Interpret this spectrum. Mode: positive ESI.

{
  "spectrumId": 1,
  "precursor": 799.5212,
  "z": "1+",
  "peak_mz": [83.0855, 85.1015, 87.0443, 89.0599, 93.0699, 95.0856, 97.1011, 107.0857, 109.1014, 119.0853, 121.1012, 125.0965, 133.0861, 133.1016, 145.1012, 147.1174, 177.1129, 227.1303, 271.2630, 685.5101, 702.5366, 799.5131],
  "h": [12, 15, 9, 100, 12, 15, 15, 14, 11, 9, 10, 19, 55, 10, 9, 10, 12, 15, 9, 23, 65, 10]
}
Small ions: 133.0861 C6H13O3+, 97.1011 C7H13+, 89.0599 C4H9O2+. Possible markers: 133.0861 (polyethylene glycol unit), 89.0599 (polyethylene glycol unit). Elutes at 6.5 min.

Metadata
Source given for the study: Homo sapiens
Instrument: Q Exactive
Study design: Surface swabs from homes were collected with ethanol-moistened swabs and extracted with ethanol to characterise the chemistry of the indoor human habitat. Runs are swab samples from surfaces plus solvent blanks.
Material: surface swab
Setting: house
Extract: ethanol
Project: Homechem LCMS data
Keywords: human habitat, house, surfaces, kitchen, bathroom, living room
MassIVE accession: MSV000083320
